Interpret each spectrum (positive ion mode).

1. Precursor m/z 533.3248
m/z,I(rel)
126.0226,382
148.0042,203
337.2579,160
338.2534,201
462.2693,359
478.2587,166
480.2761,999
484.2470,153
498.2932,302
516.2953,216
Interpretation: Composition C26H49N2O7S+; not identified further. This scan alone may not settle the call. Observed at 220 s.

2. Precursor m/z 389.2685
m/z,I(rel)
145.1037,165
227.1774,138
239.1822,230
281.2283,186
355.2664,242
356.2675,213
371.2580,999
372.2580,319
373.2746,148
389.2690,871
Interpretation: Composition C24H37O4+; not identified further. This scan alone may not settle the call. Observed at 259 s.

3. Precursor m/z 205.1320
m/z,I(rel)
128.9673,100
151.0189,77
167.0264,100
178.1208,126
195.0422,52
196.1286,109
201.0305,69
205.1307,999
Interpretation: Composition C10H18N2NaO+; not identified further. This scan alone may not settle the call. Observed at 185 s.

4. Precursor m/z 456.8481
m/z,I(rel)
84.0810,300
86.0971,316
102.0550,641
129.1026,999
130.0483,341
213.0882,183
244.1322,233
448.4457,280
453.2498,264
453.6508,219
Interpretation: Low-mass fragments fit 129.1026 C6H13N2O+, 102.0550 C4H8NO2+, 86.0971 C5H12N+, 84.0810 C5H10N+. Often a marker: 86.0971 (leucine or isoleucine immonium), 84.0810 (lysine or pipecolate immonium); isomers are possible. No formula scored well. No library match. Observed at 131 s.

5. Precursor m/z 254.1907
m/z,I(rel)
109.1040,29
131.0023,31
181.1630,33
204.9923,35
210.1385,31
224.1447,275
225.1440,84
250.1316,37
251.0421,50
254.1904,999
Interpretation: Best ion formula, uncertain: C18H24N+. Observed at 231 s.

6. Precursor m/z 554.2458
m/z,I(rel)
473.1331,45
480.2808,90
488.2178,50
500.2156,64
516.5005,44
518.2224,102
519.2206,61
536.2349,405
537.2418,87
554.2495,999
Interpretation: Neutral losses: H2O to 536.2349, 3 H2O to 500.2156. No formula scored well. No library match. Observed at 221 s.

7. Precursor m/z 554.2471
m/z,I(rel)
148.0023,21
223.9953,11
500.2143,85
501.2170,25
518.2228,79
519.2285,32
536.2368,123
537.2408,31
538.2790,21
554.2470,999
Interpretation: Neutral losses: H2O to 536.2368, 3 H2O to 500.2143. No formula scored well. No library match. Observed at 252 s.

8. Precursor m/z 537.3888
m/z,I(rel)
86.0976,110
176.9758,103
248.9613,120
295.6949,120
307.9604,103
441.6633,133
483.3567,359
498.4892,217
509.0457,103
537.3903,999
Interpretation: Best ion formula, uncertain: C30H53N2O6+. This scan alone may not settle the call. Observed at 248 s.

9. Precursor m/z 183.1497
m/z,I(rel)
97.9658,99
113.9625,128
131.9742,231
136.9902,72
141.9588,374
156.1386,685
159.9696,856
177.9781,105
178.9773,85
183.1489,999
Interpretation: C10H19N2O+; most likely C10H18N2O as [M+H]+. No structure assigned. Observed at 185 s.

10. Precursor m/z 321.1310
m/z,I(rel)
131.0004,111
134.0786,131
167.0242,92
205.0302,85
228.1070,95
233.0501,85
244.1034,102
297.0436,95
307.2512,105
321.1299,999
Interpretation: Best ion formula, uncertain: C15H22NaO6+. Another ion of the same compound would help confirm this. Observed at 166 s.

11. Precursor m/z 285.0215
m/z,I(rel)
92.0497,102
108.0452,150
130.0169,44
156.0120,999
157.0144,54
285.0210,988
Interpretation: [M+H]+ of C10H9ClN4O2S; best candidate, uncertain: Sulfachloropyridazine, Nc1ccc(S(=O)(=O)Nc2ccc(Cl)nn2)cc1. Class: Benzene and substituted derivatives. Estimated probability 0.65. Observed at 149 s.
Ranked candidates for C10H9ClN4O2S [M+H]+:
Sulfachloropyridazine, Nc1ccc(S(=O)(=O)Nc2ccc(Cl)nn2)cc1, p=0.65
Sulfaclozine, Nc1ccc(S(=O)(=O)Nc2cncc(Cl)n2)cc1, p=0.04
not listed, p=0.31
Assigned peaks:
285.0210: C10H10ClN4O2S+ (precursor)
156.0120: C6H6NO2S+ (loss of C4H4ClN3)
130.0169: C4H5ClN3+ (loss of C6H5NO2S)
108.0452: C6H6NO+ (loss of C4H4ClN3OS)
92.0497: C6H6N+ (loss of C4H4ClN3O2S)

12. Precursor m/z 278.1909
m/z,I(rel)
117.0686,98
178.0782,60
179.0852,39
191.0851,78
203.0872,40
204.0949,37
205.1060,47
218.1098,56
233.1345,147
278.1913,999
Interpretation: Composition C20H24N+; not identified further. This scan alone may not settle the call. Observed at 259 s.

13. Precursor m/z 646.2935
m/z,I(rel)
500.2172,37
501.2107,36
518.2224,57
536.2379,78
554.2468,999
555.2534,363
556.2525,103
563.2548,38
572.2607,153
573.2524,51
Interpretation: Formula candidates: C34H43F3N3O4S+, score 0.25. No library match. Observed at 252 s.

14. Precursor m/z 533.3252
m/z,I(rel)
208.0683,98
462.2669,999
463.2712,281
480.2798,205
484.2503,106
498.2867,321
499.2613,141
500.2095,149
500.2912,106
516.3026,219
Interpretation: [M+NH4]+ of C26H45NO7S; probably Taurocholic acid, CC(CCC(=O)NCCS(=O)(=O)O)C1CCC2C3C(O)CC4CC(O)CCC4(C)C3CC(O)C12C or a near isomer. Estimated probability 0.78. Observed at 252 s.
Ranked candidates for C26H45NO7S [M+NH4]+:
Taurocholic acid, CC(CCC(=O)NCCS(=O)(=O)O)C1CCC2C3C(O)CC4CC(O)CCC4(C)C3CC(O)C12C, p=0.20
CC(CCC(=O)NCCS(=O)(=O)O)C1CCC2C3(O)CCC4CC(O)CCC4(C)C3CC(O)C12C, p=0.09
CC(CCC(=O)NCCS(=O)(=O)O)C1CCC2C3C(O)CC4CC(O)CCC4(C)C3(O)CCC12C, p=0.05
CC1CC(O)CC2CC(O)C3C(CC(O)C4(C)C(C(C)CCC(=O)NCCS(=O)(=O)O)CCC34)C12, p=0.05
CC(CCC(=O)NCCS(=O)(=O)O)C1C(O)CC2C3C(O)CC4CC(O)CCC4(C)C3CCC21C, p=0.04
not listed, p=0.57
Assigned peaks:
516.3026: C26H46NO7S+ (loss of NH3)
500.2912: C25H44N2O6S+•
480.2798: C26H42NO5S+ (loss of 2 H2O + NH3)
462.2669: C26H40NO4S+ (loss of H9NO3)

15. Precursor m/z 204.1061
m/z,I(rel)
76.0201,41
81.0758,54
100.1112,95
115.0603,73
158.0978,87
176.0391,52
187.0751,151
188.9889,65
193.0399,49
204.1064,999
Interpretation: Composition C9H18NO2S+; not identified further. This scan alone may not settle the call. Observed at 153 s.

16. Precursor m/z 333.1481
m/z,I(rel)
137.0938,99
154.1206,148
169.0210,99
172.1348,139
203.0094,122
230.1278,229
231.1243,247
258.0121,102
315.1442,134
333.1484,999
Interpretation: No formula scored well. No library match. Observed at 163 s.

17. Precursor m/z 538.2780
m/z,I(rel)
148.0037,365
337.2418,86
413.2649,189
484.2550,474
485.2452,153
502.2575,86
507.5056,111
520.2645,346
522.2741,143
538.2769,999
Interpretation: Neutral losses: 2 H2O to 502.2575. Formula candidates: C26H40N3O9+, score 0.43. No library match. Observed at 250 s.

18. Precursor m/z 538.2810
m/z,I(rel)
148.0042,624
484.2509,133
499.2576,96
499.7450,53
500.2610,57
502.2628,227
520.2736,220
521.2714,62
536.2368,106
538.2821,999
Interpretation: C26H45NNaO7S+; most likely C26H45NO7S as [M+Na]+. No structure assigned. Estimated probability 0.93. Observed at 219 s.
Ranked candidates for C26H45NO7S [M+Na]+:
taurohyocholic acid, CC(CCC(=O)NCCS(=O)(=O)O)C1CCC2C3C(O)C(O)C4CC(O)CCC4(C)C3CCC12C, p=0.30
CC(CCC(=O)NCCS(=O)(=O)O)C1CCC2C3C(O)CC4CC(O)CCC4(C)C3C(O)CC12C, p=0.04
CC(CCC(=O)NCCS(=O)(=O)O)C1CCC2C3CC(O)C4CC(O)CCC4(C)C3CC(O)C12C, p=0.04
not listed, p=0.62
Assigned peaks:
538.2821: C26H45NNaO7S+ (precursor)
520.2736: C26H43NNaO6S+ (loss of H2O)

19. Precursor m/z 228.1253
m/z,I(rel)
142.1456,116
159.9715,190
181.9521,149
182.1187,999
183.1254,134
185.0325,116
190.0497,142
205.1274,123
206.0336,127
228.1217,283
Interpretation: Neutral losses: CH2O2 to 182.1187. No formula scored well. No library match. Observed at 176 s.

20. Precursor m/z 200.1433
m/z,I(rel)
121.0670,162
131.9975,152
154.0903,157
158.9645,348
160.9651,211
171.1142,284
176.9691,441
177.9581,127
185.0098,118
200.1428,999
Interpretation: Best ion formula, uncertain: C14H18N+. This scan alone may not settle the call. Much of the strong signal is not assigned to this ion. Observed at 176 s.

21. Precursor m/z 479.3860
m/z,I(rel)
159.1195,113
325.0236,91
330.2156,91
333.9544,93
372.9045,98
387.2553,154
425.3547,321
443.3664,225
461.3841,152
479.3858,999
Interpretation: [M+H]+ of C28H50N2O4; probably Putrescine-CA, CC(CCC(=O)NCCCCN)C1CCC2C3C(O)CC4CC(O)CCC4(C)C3CC(O)C12C or a near isomer. Observed at 244 s.

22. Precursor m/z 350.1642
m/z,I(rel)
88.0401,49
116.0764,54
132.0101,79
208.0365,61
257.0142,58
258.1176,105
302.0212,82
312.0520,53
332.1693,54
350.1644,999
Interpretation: Low-mass fragments fit 88.0401 C3H6NO2+. No formula scored well. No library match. Observed at 142 s.

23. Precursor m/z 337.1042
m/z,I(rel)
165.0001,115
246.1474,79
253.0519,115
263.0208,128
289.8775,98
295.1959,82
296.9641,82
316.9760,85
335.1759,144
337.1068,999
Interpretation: Best ion formula, uncertain: C18H18NaO5+. Another ion of the same compound would help confirm this. Observed at 206 s.

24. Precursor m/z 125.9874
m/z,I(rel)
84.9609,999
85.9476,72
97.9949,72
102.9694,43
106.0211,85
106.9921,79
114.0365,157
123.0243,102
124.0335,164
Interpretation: Reads as inorganic or metal-containing ion. Estimated probability 0.80. Observed at 241 s.

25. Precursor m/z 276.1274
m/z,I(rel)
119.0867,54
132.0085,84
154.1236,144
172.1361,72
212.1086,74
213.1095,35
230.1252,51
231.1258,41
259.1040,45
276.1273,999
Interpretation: Low-mass fragments fit 154.1236 C9H16NO+. No formula scored well. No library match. Observed at 145 s.

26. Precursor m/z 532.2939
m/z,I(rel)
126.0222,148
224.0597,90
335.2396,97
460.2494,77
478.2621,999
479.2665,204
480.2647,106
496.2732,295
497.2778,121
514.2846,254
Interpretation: Tentatively CC(CC(O)C(=O)NCCS(=O)(=O)O)C1CCC2C3C(O)CC4CC(O)CCC4(C)C3CC(O)C12C or a related isomer (C26H45NO8S, [M+H]+). Estimated probability 0.51. Observed at 224 s.
Ranked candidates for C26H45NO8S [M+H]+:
CC(CC(O)C(=O)NCCS(=O)(=O)O)C1CCC2C3C(O)CC4CC(O)CCC4(C)C3CC(O)C12C, p=0.16
CC(CC(O)C(=O)NCCS(=O)(=O)O)C1CC(O)C2C3C(O)CC4CC(O)CCC4(C)C3CCC12C, p=0.03
not listed, p=0.81
Assigned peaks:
514.2846: C26H44NO7S+ (loss of H2O)
496.2732: C26H42NO6S+ (loss of 2 H2O)
478.2621: C26H40NO5S+ (loss of 3 H2O)
335.2396: C21H35OS+ (loss of C5H11NO7)
224.0597: C7H14NO5S+
126.0222: C2H8NO3S+

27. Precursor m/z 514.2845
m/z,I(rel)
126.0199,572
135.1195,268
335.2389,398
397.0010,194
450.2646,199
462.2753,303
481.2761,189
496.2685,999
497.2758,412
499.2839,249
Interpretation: Best ion formula, uncertain: C26H44NO7S+. Much of the strong signal is not assigned to this ion. Observed at 231 s.

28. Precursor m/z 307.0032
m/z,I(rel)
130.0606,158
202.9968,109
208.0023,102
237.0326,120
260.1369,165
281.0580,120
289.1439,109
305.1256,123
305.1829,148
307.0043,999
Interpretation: Composition C10H9ClN4NaO2S+; not identified further. Another ion of the same compound would help confirm this. Observed at 150 s.

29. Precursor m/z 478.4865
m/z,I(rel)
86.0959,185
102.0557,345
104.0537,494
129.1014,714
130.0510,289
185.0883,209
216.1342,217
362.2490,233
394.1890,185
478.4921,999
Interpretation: Low-mass fragments fit 102.0557 C4H8NO2+, 86.0959 C5H12N+. Often a marker: 86.0959 (leucine or isoleucine immonium); isomers are possible. No formula scored well. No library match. Observed at 144 s.

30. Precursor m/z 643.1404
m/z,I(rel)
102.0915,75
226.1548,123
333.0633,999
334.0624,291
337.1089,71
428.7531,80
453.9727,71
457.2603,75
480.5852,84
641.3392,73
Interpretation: [2M+Na]+ of C12H14N4O4S; best candidate, uncertain: Sulfadimethoxine, COc1cc(NS(=O)(=O)c2ccc(N)cc2)nc(OC)n1. Another ion of the same compound would help confirm this. Estimated probability 0.70. Observed at 198 s.
Assigned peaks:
226.1548: C11H20N3O2+
102.0915: C5H12NO+

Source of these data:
Sample origin: Mus musculus
Acquired on: maXis
Material: small intestine
Project: CalTech murine model autism study 2nd set
Keywords: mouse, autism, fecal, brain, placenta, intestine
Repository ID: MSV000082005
